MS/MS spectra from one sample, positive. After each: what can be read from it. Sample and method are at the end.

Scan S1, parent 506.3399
s, over 30% at m/z 489.313 [C29H46O4P+]	433.250 [C25H38O4P+]	377.187 [C21H30O4P+]	321.125 [C17H22O4P+]	311.295.
m, 5 to 30% at m/z 490.316	446.371	446.328	445.370	445.326	434.253	378.190	312.298	265.062 [C13H14O4P+]	95.086 [C7H11+]	83.086 [C6H11+]	81.070 [C6H9+]	57.070 [C4H9+].
Call: Best ion formula, uncertain: C29H49NO4P+. Retention time: 9.4 min.

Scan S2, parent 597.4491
s, over 30% at m/z 597.448 [C36H62NaO5+ (precursor)].
m, 5 to 30% at m/z 319.224 [C18H32NaO3+].
w, up to 5% at m/z 579.439 [C36H60NaO4+]	320.228	306.278	301.214 [C18H30NaO2+]	184.170	170.154	149.132	123.117	109.101 [C8H13+]	95.086 [C7H11+]	93.070	83.085 [C6H11+]	81.070 [C6H9+]	69.070 [C5H9+]	67.054 [C5H7+]	57.070.
Call: Best ion formula, uncertain: C36H62NaO5+. Retention time: 9.3 min.
Chance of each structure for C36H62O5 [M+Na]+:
- CCC=CCC=CCC(O)CCCCCCCCC(=O)OC(CC=CCC=CCC)CCCCCCCCC(=O)O (0.09)
- CCCCCC1OC1CC=CCCCCCCCC(=O)OC(=O)CCCCCCCC=CCC1OC1CCCCC (in silico) (0.07)
- CCC=CCCC(O)CC=CCCCCCCCC(=O)OC(CC=CCCCCCCCC(=O)O)CCC=CCC (0.03)
- other (0.81)

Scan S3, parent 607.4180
s, over 30% at m/z 607.418 [C33H60NaO8+ (precursor)]	531.366 [C30H52NaO6+]	207.099 [C10H16NaO3+]	177.088 [C9H14NaO2+].
m, 5 to 30% at m/z 575.391 [C32H56NaO7+]	543.367	532.368	499.339	469.328	467.313	455.312	437.302	426.286	283.151 [C13H24NaO5+]	253.141 [C12H22NaO4+].
w, up to 5% at m/z 239.125 [C11H20NaO4+]	194.118	163.073 [C8H12NaO2+].
Call: Best ion formula, uncertain: C33H60NaO8+. This ion alone may not settle the call. Retention time: 9.3 min.

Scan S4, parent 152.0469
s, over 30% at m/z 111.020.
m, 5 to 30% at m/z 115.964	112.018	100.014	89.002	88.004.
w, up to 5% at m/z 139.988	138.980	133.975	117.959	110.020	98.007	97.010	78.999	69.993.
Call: Candidate ion formulas, none certain: C4H11NO3P+ 0.09. Retention time: 9.3 min.

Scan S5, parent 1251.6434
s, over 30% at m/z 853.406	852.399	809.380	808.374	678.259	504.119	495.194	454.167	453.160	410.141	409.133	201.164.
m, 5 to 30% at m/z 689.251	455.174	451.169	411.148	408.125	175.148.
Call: Unknown. Retention time: 9.3 min.

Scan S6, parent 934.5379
s, over 30% at m/z 127.039 [C6H7O3+]	109.029 [C6H5O2+]	99.081 [C6H11O+]	71.086 [C5H11+].
m, 5 to 30% at m/z 311.294 [C20H39O2+]	309.279 [C20H37O2+]	285.133 [C14H21O6+]	225.112 [C12H17O4+]	199.133 [C11H19O3+]	169.050 [C8H9O4+]	139.039 [C7H7O3+]	97.029 [C5H5O2+]	95.086 [C7H11+]	81.070 [C6H9+]	81.034 [C5H5O+].
w, up to 5% at m/z 283.263 [C18H35O2+]	267.122 [C14H19O5+]	67.054 [C5H7+].
Call: Likely formula C46H76O18 ([M+NH4]+, ion C46H80NO18+). Retention time: 9.4 min.

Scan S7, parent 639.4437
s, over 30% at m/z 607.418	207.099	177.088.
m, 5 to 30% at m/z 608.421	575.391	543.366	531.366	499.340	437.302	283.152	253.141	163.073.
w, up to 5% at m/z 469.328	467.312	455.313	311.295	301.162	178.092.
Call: Neutral losses: CH4O to 607.418. Retention time: 9.3 min.

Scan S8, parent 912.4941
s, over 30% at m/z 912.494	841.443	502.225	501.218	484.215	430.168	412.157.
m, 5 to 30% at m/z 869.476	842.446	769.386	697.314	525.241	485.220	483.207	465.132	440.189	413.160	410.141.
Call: No confident match or formula. Retention time: 9.3 min.

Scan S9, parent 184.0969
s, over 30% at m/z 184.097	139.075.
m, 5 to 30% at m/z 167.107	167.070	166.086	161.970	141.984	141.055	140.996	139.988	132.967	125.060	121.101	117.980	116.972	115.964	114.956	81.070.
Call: Composition C9H14NO3+; not identified further. Retention time: 9.3 min.

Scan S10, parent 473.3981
s, over 30% at m/z 135.117 [C10H15+]	109.101 [C8H13+]	95.086 [C7H11+].
m, 5 to 30% at m/z 441.373 [C30H49O2+]	423.362 [C30H47O+]	361.192	193.159 [C13H21O+]	149.133 [C11H17+]	147.117 [C11H15+]	137.096 [C9H13O+]	133.101 [C10H13+]	127.112 [C8H15O+]	121.101 [C9H13+]	119.086 [C9H11+]	107.086 [C8H11+]	93.070 [C7H9+]	81.070 [C6H9+]	67.054 [C5H7+].
Call: Likely formula C31H52O3 ([M+H]+, ion C31H53O3+). Retention time: 9.3 min.

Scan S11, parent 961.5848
s, over 30% at m/z 961.584 [C48H85N2O17+ (precursor)].
m, 5 to 30% at m/z 683.360 [C30H55N2O15+]	681.345 [C30H53N2O15+]	519.293 [C24H43N2O10+]	405.137 [C27H19NO3+•].
w, up to 5% at m/z 799.532 [C42H75N2O12+]	684.364	682.348	521.309	365.106	347.095 [C24H13NO2+•]	309.278 [C20H37O2+]	97.029 [C5H5O2+]	95.086 [C7H11+]	91.039 [C3H7O3+]	85.028 [C4H5O2+]	81.070 [C6H9+]	73.029 [C3H5O2+].
Call: Best ion formula, uncertain: C48H85N2O17+. This ion alone may not settle the call. Retention time: 9.4 min.

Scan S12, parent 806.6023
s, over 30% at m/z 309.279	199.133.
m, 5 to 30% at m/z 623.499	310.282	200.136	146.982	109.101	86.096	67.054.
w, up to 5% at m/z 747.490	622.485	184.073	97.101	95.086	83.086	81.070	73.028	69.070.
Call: Low-mass fragments fit 109.101 C8H13+, 86.096 C5H12N+, 67.054 C5H7+. Retention time: 9.4 min.

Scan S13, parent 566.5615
s, over 30% at m/z 566.562 [C35H72N3O2+ (precursor)]	184.170 [C11H22NO+].
m, 5 to 30% at m/z 366.373 [C24H48NO+]	201.164 [C15H21+]	185.173.
w, up to 5% at m/z 549.537	548.565	424.248	309.298	308.294	276.269	255.243	199.148	198.113	127.112 [C8H15O+]	112.112	72.081	57.070.
Call: Likely formula C35H71N3O2 ([M+H]+, ion C35H72N3O2+). Retention time: 9.4 min.
Chance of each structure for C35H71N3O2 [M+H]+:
- CCCCCCCCCCCCCCCCCCCC(=O)NCCCCNCCCNC(=O)CCCCCCC (in silico) (0.14)
- other (0.86)

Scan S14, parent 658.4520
s, over 30% at m/z 437.217	391.211	381.154	335.149 [C18H23O6+]	325.092 [C15H17O8+]	317.138 [C18H21O5+]	307.081 [C15H15O7+]	289.143 [C17H21O4+]	279.086 [C14H15O6+]	275.128 [C16H19O4+]	263.092 [C14H15O5+]	261.076 [C14H13O5+]	235.097 [C13H15O4+]	233.081 [C13H13O4+]	219.065 [C12H11O4+]	217.086 [C13H13O3+]	215.070 [C13H11O3+]	187.075 [C12H11O2+].
Call: Best ion formula, uncertain: C35H64NO10+. Retention time: 9.3 min.

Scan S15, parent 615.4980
s, over 30% at m/z 615.501 [C39H67O5+ (precursor)]	306.279	95.086 [C7H11+]	81.070 [C6H9+].
m, 5 to 30% at m/z 597.489 [C39H65O4+]	147.117 [C11H15+]	135.117 [C10H15+]	133.101 [C10H13+]	123.117 [C9H15+]	121.101 [C9H13+]	119.086 [C9H11+]	109.101 [C8H13+]	107.086 [C8H11+]	97.101 [C7H13+]	93.070 [C7H9+]	83.086 [C6H11+]	69.070 [C5H9+]	67.054 [C5H7+].
Call: Composition C39H67O5+; not identified further. This scan alone may not settle the call. Retention time: 9.4 min.

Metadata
Species: Alternaria
Instrument: Q Exactive
Extract: ethyl acetate
Method: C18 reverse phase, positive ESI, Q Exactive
Material: fungal culture extract
Time: 3 weeks
Project: Chemical and Genetic Fungal Diversity
Keywords: LCMS, ALTERNARIA
